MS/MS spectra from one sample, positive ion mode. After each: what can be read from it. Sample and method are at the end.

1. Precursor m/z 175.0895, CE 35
130.0319 100.0 "C5H8NOS+ (C2H7N lost)"
88.0219 79.4 "C3H6NS+ (C4H9NO lost)"
86.0069 6.8 "C3H4NS+ (C4H11NO lost)"
Assignment: Tentatively N,N-dimethylmorpholine-4-carbothioamide, CN(C)C(=S)N1CCOCC1 (C7H14N2OS, [M+H]+). Elutes at 1272 s.
Ranked candidates for C7H14N2OS [M+H]+: N,N-dimethylmorpholine-4-carbothioamide, CN(C)C(=S)N1CCOCC1 (0.59) | something else (0.41)

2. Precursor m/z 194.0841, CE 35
194.0843 100.0 "C7H16NO3S+ (precursor)"
147.0803 10.5
141.0216 6.9
135.0437 6.8
130.0627 2.8
123.0111 28.4 "C3H7O3S+ (C4H9N lost)"
99.0588 2.3
87.0444 2.5 "C4H7O2+"
72.0814 55.8 "C4H10N+"
Assignment: Tentative composition C7H16NO3S+. Elutes at 1275 s.

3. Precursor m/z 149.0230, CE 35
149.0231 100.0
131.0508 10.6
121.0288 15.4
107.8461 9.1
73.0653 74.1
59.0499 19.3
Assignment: Ion formula C8H5O3+; adduct and structure open. A better scan would help confirm this. The spectrum may be mixed. Elutes at 1275 s.

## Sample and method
Species: Mus musculus
Mass spectrometer: Thermo Q Exactive Orbitrap
Preparation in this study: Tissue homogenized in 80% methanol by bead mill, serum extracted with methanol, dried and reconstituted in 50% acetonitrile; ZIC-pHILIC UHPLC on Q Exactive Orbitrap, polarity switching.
Run details: genotype: wild type dam; health: normal pregnancy (euglycemic); time: embryonic day 15; material: maternal serum; treatment: 13C-glucose infusion of dam for 3 hours
Dataset: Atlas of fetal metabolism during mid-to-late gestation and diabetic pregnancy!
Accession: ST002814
